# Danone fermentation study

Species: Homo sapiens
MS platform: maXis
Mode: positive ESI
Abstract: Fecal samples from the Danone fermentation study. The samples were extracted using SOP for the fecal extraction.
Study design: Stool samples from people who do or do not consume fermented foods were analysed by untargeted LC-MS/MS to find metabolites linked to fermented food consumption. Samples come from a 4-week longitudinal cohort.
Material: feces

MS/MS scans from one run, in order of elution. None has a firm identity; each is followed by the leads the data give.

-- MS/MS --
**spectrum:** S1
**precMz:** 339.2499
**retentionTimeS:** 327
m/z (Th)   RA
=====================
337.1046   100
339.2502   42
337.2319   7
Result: Best ion formula, uncertain: C18H36NaO4+. Some main peaks are unassigned, so the spectrum may be mixed.

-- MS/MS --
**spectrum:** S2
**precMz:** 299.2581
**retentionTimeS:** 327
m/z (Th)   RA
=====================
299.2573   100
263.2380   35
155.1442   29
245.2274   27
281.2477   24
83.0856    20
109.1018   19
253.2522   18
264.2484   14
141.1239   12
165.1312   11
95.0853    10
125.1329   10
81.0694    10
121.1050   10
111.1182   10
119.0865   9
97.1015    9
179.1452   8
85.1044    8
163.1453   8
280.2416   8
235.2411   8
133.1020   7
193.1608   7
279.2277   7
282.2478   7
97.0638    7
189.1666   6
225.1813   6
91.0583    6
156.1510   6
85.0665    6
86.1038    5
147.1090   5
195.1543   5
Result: Precursor loses H2O to 281.2477, CH2O2 to 253.2522, CH2O2 + H2O to 235.2411. Ion formula C18H35O3+; adduct and structure open. This scan alone may not settle the call.

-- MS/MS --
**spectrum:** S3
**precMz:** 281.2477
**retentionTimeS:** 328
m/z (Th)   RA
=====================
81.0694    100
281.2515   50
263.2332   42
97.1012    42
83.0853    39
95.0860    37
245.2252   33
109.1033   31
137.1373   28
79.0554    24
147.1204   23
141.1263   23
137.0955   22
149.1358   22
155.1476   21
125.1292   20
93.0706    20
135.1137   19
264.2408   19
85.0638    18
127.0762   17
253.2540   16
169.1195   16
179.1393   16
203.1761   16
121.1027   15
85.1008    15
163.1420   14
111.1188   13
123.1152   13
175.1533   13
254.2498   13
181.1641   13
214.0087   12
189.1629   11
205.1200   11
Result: Precursor loses 2 H2O to 245.2252. Ion formula C18H33O2+; adduct and structure open. This scan alone may not settle the call.

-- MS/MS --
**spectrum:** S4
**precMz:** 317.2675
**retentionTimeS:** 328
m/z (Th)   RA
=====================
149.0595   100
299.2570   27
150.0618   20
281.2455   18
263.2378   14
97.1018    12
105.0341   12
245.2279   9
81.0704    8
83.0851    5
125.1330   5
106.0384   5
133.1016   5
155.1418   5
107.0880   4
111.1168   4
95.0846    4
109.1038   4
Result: Precursor loses H2O to 299.2570, 2 H2O to 281.2455. C18H37O4+; most likely C18H36O4 as [M+H]+. No structure assigned.

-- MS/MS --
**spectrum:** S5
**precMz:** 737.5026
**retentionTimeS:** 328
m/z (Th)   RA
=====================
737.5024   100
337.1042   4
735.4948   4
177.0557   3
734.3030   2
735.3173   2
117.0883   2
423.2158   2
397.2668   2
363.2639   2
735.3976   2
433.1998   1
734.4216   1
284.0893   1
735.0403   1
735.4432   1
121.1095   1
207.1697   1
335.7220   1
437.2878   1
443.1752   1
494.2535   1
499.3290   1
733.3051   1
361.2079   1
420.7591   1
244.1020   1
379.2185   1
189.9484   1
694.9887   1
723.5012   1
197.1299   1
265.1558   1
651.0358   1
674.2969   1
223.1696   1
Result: Ion formula C36H74NaO13+; adduct and structure open. Another ion of the same compound would help confirm this.

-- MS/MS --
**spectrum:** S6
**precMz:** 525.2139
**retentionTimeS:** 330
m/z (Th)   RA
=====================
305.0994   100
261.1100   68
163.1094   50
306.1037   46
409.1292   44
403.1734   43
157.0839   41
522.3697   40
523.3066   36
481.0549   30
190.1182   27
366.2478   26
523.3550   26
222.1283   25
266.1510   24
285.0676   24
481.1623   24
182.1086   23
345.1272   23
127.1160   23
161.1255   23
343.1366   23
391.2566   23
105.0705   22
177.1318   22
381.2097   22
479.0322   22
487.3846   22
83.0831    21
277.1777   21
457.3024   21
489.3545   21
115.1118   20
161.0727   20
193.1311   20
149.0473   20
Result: Small ions: 115.1118 C7H15O+, 105.0705 C8H9+.

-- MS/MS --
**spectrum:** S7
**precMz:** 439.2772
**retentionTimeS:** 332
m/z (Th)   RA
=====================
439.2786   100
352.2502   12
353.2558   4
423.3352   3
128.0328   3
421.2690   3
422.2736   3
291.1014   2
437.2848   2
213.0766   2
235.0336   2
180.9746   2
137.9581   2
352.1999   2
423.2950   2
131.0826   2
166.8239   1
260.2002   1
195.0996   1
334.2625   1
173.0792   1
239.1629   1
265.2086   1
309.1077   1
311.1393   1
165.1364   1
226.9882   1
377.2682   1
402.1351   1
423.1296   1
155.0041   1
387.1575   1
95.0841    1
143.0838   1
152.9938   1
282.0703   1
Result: Ion formula C21H40N2NaO6+; adduct and structure open. Another ion of the same compound would help confirm this.

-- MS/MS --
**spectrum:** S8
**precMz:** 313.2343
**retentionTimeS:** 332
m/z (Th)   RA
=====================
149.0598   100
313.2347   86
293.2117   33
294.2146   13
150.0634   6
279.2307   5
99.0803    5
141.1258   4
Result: Ion formula C16H34NaO4+; adduct and structure open. Another ion of the same compound would help confirm this.

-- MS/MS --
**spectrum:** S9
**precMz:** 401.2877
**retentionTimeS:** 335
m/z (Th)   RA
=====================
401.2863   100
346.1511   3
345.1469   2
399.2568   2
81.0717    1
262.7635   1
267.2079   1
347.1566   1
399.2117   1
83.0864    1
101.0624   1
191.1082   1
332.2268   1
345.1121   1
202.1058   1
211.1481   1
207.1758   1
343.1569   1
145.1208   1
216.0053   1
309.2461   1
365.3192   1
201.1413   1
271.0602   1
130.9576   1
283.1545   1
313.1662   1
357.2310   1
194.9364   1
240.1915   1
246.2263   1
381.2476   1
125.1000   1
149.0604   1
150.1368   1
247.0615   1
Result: Best ion formula, uncertain: C20H42NaO6+. Another ion of the same compound would help confirm this.

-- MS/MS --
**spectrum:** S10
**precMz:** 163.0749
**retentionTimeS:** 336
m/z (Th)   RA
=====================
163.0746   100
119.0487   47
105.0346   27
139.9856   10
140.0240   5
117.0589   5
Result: Best ion formula, uncertain: C10H11O2+.

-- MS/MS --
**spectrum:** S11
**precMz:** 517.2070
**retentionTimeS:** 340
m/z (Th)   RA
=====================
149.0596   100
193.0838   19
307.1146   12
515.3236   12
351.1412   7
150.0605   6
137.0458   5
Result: Best ion formula, uncertain: C27H33O10+. This scan alone may not settle the call.

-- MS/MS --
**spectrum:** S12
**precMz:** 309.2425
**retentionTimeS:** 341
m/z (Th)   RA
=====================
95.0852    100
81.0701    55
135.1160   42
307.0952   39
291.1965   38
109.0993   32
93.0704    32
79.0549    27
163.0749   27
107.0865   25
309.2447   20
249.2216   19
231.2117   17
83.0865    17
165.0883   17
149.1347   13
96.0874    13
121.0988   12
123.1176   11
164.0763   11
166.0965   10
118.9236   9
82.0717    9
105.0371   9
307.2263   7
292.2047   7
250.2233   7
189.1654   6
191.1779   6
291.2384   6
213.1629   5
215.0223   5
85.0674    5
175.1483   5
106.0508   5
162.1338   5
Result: Precursor loses C2H4O2 to 249.2216. Ion formula C19H33O3+; adduct and structure open. This scan alone may not settle the call.
Possible structures for C19H34O4 [M+H-H2O]+ (probability): 1-Acetoxy-2-hydroxy-16-heptadecen-4-one, C=CCCCCCCCCCCCC(=O)CC(O)COC(C)=O, p=19%; not listed, p=81%

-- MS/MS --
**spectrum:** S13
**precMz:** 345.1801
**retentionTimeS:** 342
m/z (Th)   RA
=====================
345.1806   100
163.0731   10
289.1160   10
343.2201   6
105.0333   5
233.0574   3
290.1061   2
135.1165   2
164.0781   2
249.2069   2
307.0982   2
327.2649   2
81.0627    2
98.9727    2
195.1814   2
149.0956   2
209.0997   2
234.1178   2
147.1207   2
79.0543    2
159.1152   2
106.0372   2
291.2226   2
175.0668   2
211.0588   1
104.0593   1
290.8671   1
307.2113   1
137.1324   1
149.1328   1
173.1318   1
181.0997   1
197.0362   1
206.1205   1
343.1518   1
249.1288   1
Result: Precursor loses C4H8 to 289.1160. Ion formula C19H25N2O4+; adduct and structure open. This scan alone may not settle the call.

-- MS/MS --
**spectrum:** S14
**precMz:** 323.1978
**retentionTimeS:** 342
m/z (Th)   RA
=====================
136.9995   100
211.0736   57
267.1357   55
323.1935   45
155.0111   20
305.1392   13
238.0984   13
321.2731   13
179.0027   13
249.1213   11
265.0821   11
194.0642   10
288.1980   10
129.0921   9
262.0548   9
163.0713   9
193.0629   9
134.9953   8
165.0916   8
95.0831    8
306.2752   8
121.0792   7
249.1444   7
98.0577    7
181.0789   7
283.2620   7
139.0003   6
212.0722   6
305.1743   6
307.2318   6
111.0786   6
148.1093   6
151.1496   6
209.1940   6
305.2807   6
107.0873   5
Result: Precursor loses C4H8 to 267.1357. Best ion formula, uncertain: C15H32O5P+. This scan alone may not settle the call.
Possible structures for C15H31O5P [M+H]+ (probability): (1-dodecoxy-1-oxopropan-2-yl)phosphonic acid, CCCCCCCCCCCCOC(=O)C(C)P(=O)(O)O, p=16%; butyl 3-dibutoxyphosphorylpropanoate, CCCCOC(=O)CCP(=O)(OCCCC)OCCCC, p=4%; (3-dodecoxy-3-oxopropyl)phosphonic acid, CCCCCCCCCCCCOC(=O)CCP(=O)(O)O, p=3%; butyl 3-[bis[(2-methylpropan-2-yl)oxy]phosphoryl]propanoate, CCCCOC(=O)CCP(=O)(OC(C)(C)C)OC(C)(C)C, p=3%; not listed, p=74%

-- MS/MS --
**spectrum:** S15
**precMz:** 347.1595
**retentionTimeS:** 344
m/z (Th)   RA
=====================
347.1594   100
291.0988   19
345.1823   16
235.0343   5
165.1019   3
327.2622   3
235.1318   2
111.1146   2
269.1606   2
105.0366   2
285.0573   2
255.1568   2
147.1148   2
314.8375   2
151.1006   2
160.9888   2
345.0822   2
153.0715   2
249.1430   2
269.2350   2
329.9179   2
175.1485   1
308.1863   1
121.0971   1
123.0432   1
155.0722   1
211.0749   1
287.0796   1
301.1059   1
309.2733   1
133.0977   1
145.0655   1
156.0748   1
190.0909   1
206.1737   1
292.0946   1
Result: Best ion formula, uncertain: C14H29NaO6P+. This scan alone may not settle the call.

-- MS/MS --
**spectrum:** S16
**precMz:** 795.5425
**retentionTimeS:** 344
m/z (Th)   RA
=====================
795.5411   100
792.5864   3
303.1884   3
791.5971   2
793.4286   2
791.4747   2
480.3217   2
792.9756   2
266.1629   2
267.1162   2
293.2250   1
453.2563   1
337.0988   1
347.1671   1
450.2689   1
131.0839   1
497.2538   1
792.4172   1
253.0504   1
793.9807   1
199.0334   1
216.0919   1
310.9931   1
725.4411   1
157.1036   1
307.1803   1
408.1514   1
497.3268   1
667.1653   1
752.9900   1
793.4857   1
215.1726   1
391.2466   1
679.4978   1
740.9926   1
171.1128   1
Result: Best ion formula, uncertain: C39H80NaO14+. Another ion of the same compound would help confirm this.
